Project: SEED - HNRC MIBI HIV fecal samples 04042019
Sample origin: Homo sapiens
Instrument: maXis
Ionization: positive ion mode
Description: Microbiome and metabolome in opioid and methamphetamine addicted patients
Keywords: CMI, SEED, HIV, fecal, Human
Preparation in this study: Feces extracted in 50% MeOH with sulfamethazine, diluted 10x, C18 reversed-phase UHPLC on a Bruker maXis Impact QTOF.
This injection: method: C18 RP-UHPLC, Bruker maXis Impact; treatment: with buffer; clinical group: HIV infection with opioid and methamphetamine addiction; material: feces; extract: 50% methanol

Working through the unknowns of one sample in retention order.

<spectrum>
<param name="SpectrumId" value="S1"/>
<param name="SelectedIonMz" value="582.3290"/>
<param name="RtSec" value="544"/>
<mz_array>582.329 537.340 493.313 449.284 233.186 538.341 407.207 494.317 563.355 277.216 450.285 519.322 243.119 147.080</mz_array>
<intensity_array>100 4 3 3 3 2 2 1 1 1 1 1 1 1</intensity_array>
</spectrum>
No formula scored well. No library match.

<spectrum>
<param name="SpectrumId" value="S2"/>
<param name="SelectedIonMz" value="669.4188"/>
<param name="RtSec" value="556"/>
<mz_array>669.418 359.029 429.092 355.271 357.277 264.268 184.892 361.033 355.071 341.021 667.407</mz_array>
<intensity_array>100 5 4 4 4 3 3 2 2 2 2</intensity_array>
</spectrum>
Tentative composition C34H62NaO11+. This ion alone may not settle the call.

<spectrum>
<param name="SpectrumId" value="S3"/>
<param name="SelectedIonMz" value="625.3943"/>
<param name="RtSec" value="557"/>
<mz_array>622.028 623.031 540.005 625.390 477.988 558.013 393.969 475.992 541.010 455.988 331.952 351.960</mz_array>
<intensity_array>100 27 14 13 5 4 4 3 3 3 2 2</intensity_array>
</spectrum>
Tentative composition C32H58NaO10+. This ion alone may not settle the call. Much of the strong signal is not assigned to this ion.

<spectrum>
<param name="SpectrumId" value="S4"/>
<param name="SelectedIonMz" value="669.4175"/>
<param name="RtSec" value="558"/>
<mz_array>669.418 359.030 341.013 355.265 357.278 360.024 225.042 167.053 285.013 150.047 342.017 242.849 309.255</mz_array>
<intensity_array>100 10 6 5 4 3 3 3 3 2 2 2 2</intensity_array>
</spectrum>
Tentative composition C34H62NaO11+. This ion alone may not settle the call.

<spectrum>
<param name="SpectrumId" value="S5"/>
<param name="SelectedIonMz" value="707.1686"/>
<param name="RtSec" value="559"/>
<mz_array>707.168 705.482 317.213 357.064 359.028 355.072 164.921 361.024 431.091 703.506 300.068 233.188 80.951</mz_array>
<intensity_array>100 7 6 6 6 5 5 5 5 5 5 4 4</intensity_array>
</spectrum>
Likely siloxane background ion. A better scan would help confirm this.

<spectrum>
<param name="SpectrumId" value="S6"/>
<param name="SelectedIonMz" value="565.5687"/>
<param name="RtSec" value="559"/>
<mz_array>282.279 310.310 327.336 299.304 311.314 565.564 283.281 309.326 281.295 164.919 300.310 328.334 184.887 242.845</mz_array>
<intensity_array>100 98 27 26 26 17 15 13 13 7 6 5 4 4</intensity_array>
<ann>"C18H36NO+" "C20H40NO+" "C20H43N2O+" "C18H39N2O+" "" "C36H73N2O2+ precursor" "" "C20H41N2+" "C18H37N2+" "" "" "" "" ""</ann>
</spectrum>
[M+H]+ of C36H72N2O2; probably N-[2-(hexadecanoylamino)ethyl]octadecanamide, CCCCCCCCCCCCCCCCCC(=O)NCCNC(=O)CCCCCCCCCCCCCCC or a near isomer. Likely class: Fatty Acyls.
Possible structures for C36H72N2O2 [M+H]+ (probability): N-[2-(hexadecanoylamino)ethyl]octadecanamide, CCCCCCCCCCCCCCCCCC(=O)NCCNC(=O)CCCCCCCCCCCCCCC (0.73) | something else (0.27)

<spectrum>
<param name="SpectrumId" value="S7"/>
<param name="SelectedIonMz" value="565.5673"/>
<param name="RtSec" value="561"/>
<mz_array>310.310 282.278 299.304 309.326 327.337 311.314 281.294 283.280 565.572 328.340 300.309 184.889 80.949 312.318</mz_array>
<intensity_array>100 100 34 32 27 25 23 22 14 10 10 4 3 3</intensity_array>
<ann>"C20H40NO+" "C18H36NO+" "C18H39N2O+" "C20H41N2+" "C20H43N2O+" "" "C18H37N2+" "" "" "" "" "" "" ""</ann>
</spectrum>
[M+H]+ of C36H72N2O2; probably N-[2-(hexadecanoylamino)ethyl]octadecanamide, CCCCCCCCCCCCCCCCCC(=O)NCCNC(=O)CCCCCCCCCCCCCCC or a near isomer.
Possible structures for C36H72N2O2 [M+H]+ (probability): N-[2-(hexadecanoylamino)ethyl]octadecanamide, CCCCCCCCCCCCCCCCCC(=O)NCCNC(=O)CCCCCCCCCCCCCCC (0.73) | something else (0.27)

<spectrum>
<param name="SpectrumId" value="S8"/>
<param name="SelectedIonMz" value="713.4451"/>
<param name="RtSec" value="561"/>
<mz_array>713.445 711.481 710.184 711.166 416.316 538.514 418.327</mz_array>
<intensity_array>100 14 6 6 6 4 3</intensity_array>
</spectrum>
Tentative composition C36H66NaO12+. This ion alone may not settle the call.

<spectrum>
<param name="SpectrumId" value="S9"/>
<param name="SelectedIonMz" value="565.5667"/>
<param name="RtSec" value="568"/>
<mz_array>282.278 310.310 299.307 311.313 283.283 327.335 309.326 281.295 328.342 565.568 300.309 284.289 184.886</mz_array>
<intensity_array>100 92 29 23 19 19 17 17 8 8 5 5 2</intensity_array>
<ann>"C18H36NO+" "C20H40NO+" "" "" "" "C20H43N2O+" "C20H41N2+" "C18H37N2+" "" "C36H73N2O2+ precursor" "" "" ""</ann>
</spectrum>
[M+H]+ of C36H72N2O2; probably N-[2-(hexadecanoylamino)ethyl]octadecanamide, CCCCCCCCCCCCCCCCCC(=O)NCCNC(=O)CCCCCCCCCCCCCCC or a near isomer. Likely class: Fatty Acyls.
Possible structures for C36H72N2O2 [M+H]+ (probability): N-[2-(hexadecanoylamino)ethyl]octadecanamide, CCCCCCCCCCCCCCCCCC(=O)NCCNC(=O)CCCCCCCCCCCCCCC (0.73) | something else (0.27)

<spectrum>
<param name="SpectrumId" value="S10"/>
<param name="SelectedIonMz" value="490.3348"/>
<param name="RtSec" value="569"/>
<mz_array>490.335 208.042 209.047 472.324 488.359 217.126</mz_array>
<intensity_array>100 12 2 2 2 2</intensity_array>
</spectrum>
Losses from the precursor: H2O to 472.324. Candidate ion formulas, none certain: C29H48NO3S+, score 0.49. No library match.

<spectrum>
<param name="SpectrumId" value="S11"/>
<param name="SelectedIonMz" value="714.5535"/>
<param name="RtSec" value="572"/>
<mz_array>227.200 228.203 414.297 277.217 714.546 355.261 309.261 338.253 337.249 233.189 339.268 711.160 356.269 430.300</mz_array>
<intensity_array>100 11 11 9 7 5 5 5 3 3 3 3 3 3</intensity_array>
<ann>"C14H27O2+" "" "" "" "C40H76NO9+ precursor" "C24H35O2+" "" "C16H36NO6+" "" "" "" "" "" ""</ann>
</spectrum>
[M+NH4]+ of C40H72O9; probably CCCCCCCCCCCC(=O)OCCOCCOCCOCCOCCOCCOCCOc1ccc(CCCCCCCC)cc1 or a near isomer. Likely class: Benzene and substituted derivatives.
Possible structures for C40H72O9 [M+NH4]+ (probability): CCCCCCCCCCCC(=O)OCCOCCOCCOCCOCCOCCOCCOc1ccc(CCCCCCCC)cc1 (0.70) | something else (0.30)

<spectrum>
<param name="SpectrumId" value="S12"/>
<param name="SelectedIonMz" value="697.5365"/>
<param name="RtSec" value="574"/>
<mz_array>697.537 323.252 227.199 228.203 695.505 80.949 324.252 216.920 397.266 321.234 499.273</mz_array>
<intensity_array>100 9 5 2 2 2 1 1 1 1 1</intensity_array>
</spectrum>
Tentative composition C42H74NaO6+. A better scan would help confirm this.

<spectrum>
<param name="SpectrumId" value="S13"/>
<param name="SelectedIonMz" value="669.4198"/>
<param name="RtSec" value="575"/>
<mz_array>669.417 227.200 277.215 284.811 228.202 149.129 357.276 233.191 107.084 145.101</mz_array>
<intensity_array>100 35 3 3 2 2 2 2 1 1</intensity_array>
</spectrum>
Candidate ion formulas, none certain: C34H62NaO11+, score 0.08. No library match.

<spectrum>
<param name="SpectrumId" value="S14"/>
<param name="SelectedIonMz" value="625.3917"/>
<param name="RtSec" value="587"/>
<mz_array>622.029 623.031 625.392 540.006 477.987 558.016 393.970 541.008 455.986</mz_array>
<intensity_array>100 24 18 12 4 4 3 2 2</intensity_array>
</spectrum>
Tentative composition C32H58NaO10+. This ion alone may not settle the call. Much of the strong signal is not assigned to this ion.

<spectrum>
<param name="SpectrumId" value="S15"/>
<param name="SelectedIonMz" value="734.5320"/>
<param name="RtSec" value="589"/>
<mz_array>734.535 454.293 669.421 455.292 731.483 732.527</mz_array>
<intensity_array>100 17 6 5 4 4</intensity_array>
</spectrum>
Tentative composition C44H73NNaO6+. A better scan would help confirm this.
